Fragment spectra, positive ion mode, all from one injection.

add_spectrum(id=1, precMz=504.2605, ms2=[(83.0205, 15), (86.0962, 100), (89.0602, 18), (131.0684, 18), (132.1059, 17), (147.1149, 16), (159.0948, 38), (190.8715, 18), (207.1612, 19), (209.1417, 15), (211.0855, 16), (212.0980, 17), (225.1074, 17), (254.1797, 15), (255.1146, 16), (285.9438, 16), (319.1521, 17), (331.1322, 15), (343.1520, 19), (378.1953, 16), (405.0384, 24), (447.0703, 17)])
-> Ion formula probably C28H34N5O4+. RT = 3.5 min

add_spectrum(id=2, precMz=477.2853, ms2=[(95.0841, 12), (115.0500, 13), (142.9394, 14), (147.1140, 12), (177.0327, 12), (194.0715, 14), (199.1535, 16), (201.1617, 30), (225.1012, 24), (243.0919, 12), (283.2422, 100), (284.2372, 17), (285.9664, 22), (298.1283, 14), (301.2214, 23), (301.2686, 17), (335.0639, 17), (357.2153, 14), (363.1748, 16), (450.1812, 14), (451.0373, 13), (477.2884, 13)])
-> Ion formula probably C27H41O7+. Much of the strong signal is not assigned to this ion. RT = 5.4 min

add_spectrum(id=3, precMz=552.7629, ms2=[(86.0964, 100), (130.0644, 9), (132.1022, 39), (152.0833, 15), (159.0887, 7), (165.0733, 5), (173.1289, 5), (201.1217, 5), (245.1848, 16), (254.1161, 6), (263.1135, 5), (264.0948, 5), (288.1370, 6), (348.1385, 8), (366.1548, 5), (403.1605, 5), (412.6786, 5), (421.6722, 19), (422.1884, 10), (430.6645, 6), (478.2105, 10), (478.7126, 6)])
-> Small ions: 132.1022 C6H14NO2+, 130.0644 C9H8N+, 86.0964 C5H12N+. RT = 3.8 min

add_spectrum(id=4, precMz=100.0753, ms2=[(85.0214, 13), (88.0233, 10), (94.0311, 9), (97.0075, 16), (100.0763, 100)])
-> Ion formula probably C5H10NO+. May be an in-source fragment. RT = 5.6 min

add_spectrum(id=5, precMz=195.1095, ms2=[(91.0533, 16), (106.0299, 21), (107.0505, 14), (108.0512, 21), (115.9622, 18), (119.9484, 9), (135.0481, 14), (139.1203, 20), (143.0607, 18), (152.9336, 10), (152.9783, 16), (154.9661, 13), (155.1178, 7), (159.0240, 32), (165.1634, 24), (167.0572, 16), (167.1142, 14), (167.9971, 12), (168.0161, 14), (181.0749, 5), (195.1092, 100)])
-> Losses from the precursor: CO to 167.1142. Small ions: 155.1178 C8H15N2O+. RT = 2.0 min

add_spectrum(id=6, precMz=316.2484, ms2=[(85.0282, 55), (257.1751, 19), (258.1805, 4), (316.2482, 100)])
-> Composition C17H34NO4+; not identified further. A better scan would help confirm this. Confidence 0.98. RT = 5.5 min.
Assigned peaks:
316.2482 = C17H34NO4+ (precursor)
257.1751 = C14H25O4+
85.0282 = C4H5O2+

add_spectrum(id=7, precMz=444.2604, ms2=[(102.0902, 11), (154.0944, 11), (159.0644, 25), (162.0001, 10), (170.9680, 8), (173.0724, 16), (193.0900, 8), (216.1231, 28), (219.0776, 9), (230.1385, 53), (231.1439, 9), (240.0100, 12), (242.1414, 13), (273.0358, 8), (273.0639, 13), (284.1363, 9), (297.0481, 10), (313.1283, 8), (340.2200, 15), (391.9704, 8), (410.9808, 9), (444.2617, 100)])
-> Unassigned. RT = 3.9 min

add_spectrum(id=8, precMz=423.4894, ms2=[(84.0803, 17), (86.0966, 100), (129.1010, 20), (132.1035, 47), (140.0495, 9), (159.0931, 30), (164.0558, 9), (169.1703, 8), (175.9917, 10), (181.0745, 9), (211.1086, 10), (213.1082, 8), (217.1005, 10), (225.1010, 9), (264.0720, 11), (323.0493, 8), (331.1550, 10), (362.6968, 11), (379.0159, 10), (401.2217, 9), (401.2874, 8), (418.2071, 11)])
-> Small ions: 169.1703 C10H21N2+, 86.0966 C5H12N+, 84.0803 C5H10N+. RT = 3.2 min

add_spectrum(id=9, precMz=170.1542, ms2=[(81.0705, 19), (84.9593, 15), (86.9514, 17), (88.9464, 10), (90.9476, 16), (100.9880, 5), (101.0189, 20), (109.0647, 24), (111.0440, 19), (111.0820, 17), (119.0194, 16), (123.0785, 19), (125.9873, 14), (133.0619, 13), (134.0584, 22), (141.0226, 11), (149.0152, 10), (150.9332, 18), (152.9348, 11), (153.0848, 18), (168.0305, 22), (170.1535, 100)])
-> Ion formula probably C10H20NO+. Much of the strong signal is not assigned to this ion. RT = 3.1 min

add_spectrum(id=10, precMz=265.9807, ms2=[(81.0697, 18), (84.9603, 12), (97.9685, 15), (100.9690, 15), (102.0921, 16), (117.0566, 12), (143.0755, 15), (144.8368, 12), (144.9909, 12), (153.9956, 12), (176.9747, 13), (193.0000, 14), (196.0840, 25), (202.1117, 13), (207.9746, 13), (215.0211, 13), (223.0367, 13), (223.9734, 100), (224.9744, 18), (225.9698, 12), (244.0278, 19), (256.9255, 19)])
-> Ion formula probably C11H9BrNO2+. A better scan would help confirm this. Much of the strong signal is not assigned to this ion. RT = 3.0 min

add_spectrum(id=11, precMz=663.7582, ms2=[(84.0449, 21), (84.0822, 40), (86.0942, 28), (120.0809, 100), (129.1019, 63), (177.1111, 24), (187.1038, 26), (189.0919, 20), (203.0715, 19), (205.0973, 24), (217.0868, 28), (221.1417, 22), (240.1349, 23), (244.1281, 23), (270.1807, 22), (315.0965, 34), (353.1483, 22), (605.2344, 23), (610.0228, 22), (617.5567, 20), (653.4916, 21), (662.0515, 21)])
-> Small ions: 120.0809 C8H10N+, 84.0449 C4H6NO+. RT = 5.7 min

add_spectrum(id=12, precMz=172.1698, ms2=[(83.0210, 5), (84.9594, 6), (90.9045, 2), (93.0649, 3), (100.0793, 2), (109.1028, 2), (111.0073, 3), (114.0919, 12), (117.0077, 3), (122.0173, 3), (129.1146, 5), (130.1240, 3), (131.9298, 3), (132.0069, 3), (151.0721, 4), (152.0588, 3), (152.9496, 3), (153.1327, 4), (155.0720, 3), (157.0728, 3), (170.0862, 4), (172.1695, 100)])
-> C10H22NO+; most likely C10H21NO as [M+H]+. No structure assigned. RT = 4.7 min

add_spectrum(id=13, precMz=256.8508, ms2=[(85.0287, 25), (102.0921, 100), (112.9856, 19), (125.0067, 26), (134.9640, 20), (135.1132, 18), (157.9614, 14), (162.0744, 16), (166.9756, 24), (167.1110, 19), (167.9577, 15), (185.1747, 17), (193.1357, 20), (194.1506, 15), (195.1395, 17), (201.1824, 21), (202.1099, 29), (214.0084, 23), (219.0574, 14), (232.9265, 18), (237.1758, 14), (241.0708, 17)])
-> No confident match or formula. RT = 2.6 min

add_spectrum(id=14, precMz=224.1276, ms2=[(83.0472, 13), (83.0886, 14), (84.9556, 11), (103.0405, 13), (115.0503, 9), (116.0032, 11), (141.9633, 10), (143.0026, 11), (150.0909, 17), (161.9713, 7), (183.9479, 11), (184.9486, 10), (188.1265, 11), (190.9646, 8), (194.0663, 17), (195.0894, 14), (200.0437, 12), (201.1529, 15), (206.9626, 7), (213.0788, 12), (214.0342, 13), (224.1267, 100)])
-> Ion formula probably C12H18NO3+. A better scan would help confirm this. RT = 4.1 min

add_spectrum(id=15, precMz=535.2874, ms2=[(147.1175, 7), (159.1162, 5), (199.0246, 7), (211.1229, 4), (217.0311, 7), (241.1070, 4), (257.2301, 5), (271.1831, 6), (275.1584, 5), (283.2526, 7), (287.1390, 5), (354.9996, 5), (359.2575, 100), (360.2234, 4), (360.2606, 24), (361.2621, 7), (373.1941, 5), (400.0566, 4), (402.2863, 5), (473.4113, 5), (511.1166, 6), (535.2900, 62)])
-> Ion formula probably C27H44NaO9+. Confidence 0.80. RT = 5.4 min.
Assigned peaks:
535.2900 = C27H44NaO9+ (precursor)
359.2575 = C23H35O3+
241.1070 = C12H17O5+
217.0311 = C6H10NaO7+
199.0246 = C8H7O6+
159.1162 = C12H15+
147.1175 = C11H15+

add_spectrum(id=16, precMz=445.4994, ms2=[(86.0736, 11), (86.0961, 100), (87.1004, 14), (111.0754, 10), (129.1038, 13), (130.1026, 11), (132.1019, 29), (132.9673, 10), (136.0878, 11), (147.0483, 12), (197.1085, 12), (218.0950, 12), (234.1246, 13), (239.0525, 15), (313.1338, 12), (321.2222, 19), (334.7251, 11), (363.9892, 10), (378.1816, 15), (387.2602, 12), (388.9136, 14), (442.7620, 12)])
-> Small ions: 132.1019 C6H14NO2+, 86.0961 C5H12N+. RT = 3.2 min

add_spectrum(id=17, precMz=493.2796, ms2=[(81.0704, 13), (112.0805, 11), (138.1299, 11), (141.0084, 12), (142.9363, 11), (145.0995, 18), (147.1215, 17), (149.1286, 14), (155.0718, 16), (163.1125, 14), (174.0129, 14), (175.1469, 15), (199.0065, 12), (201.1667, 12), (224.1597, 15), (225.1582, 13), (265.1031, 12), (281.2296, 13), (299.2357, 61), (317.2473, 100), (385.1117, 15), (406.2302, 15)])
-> Ion formula probably C27H41O8+. RT = 5.7 min

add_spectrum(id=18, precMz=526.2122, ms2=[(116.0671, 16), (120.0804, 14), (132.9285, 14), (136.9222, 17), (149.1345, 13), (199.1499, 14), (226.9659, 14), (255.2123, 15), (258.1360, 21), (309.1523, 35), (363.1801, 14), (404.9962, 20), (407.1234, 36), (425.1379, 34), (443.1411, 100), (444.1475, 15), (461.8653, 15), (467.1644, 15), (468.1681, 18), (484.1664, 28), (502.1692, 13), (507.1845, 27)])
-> Losses from the precursor: C3H6 to 484.1664. Small ions: 120.0804 C8H10N+. RT = 5.0 min

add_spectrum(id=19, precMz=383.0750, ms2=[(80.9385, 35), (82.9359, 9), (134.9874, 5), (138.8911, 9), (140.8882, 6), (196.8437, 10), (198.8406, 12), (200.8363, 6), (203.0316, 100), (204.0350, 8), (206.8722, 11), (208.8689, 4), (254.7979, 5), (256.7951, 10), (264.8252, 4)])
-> Reads as inorganic or metal-containing ion. Confidence 0.80. RT = 0.3 min

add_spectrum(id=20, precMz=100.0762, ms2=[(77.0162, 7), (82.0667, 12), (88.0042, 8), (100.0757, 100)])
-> Ion formula probably C5H10NO+. A better scan would help confirm this. RT = 1.6 min

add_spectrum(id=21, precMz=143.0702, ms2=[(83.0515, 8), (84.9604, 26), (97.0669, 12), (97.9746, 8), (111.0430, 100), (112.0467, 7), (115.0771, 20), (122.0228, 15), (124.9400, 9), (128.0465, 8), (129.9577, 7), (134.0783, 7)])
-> C7H11O3+; most likely C7H10O3 as [M+H]+. No structure assigned. RT = 3.9 min

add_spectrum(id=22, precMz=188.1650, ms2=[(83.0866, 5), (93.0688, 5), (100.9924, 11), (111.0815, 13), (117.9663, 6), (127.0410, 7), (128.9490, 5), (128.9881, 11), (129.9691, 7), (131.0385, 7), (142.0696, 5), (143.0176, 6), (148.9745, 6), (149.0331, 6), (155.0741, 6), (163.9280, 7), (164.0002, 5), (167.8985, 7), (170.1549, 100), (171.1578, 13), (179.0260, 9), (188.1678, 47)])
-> C10H22NO2+; most likely C10H21NO2 as [M+H]+. No structure assigned. Confidence 0.74. RT = 3.1 min.
Assigned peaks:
170.1549 = C10H20NO+

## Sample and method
Organism: Homo sapiens
Acquired on: maXis 4G
Study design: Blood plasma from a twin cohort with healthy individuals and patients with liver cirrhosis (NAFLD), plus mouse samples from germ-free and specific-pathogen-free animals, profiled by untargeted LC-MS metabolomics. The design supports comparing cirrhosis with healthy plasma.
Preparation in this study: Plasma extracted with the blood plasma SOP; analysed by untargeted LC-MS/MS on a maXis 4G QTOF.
Clinical group: healthy
Material: blood plasma
Study: Nobel twin study blood plasma
